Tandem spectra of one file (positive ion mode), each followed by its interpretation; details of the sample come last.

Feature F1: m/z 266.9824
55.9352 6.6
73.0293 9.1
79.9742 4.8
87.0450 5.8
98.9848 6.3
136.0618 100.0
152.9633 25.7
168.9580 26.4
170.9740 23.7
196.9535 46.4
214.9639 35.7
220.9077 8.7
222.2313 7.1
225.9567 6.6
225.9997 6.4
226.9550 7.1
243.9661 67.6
Likely inorganic or metal-containing ion. Eluted at 81 s.

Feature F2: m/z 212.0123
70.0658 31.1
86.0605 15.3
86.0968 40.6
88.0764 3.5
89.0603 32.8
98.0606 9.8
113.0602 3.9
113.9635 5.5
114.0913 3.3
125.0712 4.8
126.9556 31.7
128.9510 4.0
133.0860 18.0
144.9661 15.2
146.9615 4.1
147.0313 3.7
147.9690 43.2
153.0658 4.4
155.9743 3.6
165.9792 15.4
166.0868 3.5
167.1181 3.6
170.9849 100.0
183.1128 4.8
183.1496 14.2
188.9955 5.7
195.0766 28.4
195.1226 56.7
Likely metal adduct ion. Eluted at 84 s.

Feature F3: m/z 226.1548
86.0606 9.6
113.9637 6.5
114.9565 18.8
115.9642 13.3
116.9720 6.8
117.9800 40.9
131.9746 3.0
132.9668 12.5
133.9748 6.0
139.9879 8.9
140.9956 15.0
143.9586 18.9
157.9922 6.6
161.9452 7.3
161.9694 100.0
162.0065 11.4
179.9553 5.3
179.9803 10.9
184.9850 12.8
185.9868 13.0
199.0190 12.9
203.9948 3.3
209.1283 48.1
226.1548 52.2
Tentative composition C11H20N3O2+. This spectrum alone may not be enough to confirm it. Much of the strong signal is not assigned to this ion. Eluted at 80 s.

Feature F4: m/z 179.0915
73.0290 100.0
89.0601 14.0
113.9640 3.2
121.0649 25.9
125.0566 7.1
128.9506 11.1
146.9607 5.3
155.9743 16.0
By mass alone: 89.0601 C4H9O2+, 73.0290 C3H5O2+. Tentative formulas, best first: C7H15O5+, score 0.45. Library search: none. Eluted at 83 s.

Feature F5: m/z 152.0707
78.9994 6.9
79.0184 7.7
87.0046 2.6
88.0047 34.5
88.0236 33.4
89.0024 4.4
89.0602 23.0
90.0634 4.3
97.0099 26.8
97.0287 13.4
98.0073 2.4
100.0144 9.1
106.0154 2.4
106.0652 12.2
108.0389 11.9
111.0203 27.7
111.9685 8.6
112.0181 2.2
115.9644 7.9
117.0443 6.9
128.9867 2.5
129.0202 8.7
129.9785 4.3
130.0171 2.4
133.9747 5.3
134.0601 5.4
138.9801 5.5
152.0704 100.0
Tentative composition C8H10NO2+. This spectrum alone may not be enough to confirm it. Eluted at 77 s.

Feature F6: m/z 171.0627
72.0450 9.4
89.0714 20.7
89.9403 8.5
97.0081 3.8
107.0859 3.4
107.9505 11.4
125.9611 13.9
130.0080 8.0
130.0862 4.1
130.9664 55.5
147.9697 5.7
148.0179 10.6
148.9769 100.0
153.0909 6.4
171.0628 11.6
Tentative composition C6H12NaO4+. This spectrum alone may not be enough to confirm it. Much of the strong signal is not assigned to this ion. Eluted at 84 s.

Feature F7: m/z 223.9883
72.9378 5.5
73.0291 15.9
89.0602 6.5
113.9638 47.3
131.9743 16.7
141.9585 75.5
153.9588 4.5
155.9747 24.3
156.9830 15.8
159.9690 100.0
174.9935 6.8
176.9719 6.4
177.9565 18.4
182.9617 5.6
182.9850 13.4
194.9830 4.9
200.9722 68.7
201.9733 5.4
Likely inorganic or metal-containing ion. Eluted at 81 s.

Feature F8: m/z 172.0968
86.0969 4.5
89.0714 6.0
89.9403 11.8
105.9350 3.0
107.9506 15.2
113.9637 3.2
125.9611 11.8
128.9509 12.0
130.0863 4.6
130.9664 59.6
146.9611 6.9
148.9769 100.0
Tentative composition C8H14NO3+. This spectrum alone may not be enough to confirm it. Much of the strong signal is not assigned to this ion. Eluted at 84 s.

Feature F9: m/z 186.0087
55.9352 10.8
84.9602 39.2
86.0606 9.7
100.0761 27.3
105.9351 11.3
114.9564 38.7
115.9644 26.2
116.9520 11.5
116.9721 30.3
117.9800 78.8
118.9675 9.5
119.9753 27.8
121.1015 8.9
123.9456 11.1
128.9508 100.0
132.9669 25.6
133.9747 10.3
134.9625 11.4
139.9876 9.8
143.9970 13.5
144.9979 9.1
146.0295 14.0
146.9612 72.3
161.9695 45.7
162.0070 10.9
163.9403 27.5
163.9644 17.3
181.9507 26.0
Likely inorganic or metal-containing ion. Eluted at 79 s.

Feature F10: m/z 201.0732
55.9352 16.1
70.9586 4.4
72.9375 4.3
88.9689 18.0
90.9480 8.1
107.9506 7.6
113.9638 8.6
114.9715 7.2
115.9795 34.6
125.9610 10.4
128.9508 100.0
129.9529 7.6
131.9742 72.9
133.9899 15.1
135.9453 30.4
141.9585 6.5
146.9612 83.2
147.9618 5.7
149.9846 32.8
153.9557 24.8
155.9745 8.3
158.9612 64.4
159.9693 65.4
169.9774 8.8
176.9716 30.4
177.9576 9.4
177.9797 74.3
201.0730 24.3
Likely inorganic or metal-containing ion. Eluted at 83 s.

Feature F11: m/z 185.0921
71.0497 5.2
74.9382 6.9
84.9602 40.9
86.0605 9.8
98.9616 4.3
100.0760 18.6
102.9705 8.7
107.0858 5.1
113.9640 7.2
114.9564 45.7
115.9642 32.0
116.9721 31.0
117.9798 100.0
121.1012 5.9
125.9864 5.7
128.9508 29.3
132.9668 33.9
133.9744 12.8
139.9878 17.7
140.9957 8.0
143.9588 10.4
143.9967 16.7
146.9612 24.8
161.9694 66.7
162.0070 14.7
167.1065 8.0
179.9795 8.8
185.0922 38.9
Tentative composition C8H13N2O3+. Much of the strong signal is not assigned to this ion. Eluted at 79 s.

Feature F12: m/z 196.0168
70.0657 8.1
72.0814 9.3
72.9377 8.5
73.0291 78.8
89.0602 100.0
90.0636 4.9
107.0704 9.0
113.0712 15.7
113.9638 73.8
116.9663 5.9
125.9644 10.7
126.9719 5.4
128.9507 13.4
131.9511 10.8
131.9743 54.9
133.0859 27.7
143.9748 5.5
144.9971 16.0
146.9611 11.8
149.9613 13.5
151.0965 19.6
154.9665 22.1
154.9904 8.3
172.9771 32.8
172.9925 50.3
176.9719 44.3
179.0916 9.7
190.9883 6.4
Probably not a sample metabolite as such: iron adduct ion, FeC6H10N3O+. Eluted at 79 s.

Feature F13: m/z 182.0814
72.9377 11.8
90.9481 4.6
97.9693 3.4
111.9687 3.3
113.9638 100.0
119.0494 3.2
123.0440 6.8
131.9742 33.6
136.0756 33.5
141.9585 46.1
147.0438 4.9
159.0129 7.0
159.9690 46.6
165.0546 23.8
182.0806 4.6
Ion formula C9H12NO3+; adduct and structure open. Much of the strong signal is not assigned to this ion. Eluted at 76 s.

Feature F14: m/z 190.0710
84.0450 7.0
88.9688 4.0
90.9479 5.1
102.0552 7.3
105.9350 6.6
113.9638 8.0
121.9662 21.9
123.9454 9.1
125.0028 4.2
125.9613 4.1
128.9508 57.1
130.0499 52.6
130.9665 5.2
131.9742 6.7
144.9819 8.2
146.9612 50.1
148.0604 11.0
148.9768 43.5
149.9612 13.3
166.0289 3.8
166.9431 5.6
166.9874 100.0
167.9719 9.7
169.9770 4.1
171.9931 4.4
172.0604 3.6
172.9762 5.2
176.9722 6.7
Ion C7H12NO5+, likely [M+H]+ of C7H11NO5; structure open. Much of the strong signal is not assigned to this ion. Eluted at 78 s.

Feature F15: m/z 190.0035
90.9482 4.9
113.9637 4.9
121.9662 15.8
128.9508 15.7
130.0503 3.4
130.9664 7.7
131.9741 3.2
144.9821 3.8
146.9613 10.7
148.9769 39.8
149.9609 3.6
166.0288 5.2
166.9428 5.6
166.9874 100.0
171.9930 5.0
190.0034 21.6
Likely inorganic or metal-containing ion. Eluted at 85 s.

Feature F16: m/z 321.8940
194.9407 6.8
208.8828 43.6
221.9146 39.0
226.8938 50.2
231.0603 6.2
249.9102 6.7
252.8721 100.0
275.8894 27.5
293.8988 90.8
Likely inorganic or metal-containing ion. Eluted at 84 s.

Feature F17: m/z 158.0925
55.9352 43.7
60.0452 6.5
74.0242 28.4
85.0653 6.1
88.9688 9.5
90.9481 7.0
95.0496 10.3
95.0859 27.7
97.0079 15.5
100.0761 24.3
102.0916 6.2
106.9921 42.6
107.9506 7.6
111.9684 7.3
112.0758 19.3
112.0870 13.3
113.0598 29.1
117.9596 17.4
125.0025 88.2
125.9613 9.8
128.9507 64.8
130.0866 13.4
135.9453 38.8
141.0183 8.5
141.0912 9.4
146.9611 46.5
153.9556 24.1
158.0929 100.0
Tentative composition C6H12N3O2+. This spectrum alone may not be enough to confirm it. Much of the strong signal is not assigned to this ion. Eluted at 76 s.

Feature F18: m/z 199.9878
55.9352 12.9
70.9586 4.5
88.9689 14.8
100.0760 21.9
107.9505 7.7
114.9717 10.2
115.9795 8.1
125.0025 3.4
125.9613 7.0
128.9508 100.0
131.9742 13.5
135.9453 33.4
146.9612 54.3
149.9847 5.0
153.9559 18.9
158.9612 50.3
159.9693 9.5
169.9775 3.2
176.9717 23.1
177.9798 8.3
Likely inorganic or metal-containing ion. Eluted at 85 s.

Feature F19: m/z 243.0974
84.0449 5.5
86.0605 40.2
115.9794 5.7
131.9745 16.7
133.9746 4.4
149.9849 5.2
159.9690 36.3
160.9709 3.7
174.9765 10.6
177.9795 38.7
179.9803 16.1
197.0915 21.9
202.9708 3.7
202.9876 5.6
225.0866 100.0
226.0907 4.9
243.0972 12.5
Ion C10H15N2O5+, likely [M+H]+ of C10H14N2O5; structure open. Eluted at 83 s.
Peak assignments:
- 84.0449 C4H6NO+ (loss of C6H9NO4)
- 86.0605 C4H8NO+ (loss of C6H7NO4)
- 197.0915 C9H13N2O3+ (loss of CH2O2)
- 225.0866 C10H13N2O4+ (loss of H2O)
- 243.0972 C10H15N2O5+ precursor
Ranked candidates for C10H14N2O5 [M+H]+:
- (2,5-dioxopyrrolidin-1-yl) 3-(2-oxopropylamino)propanoate, CC(=O)CNCCC(=O)ON1C(=O)CCC1=O (0.26)
- HC Yellow No. 4, O=[N+]([O-])c1ccc(NCCO)c(OCCO)c1 (0.16)
- not listed (0.58)

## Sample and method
Organisms in the study include: Maribacter ulvicola strain DSM 15366, Algoriphagus sp. PR1, Zobellia uliginosa, Labrenzia sp. 011
Extract: SPE with methanol steps (20, 50, 100%)
Medium: marine broth
Project: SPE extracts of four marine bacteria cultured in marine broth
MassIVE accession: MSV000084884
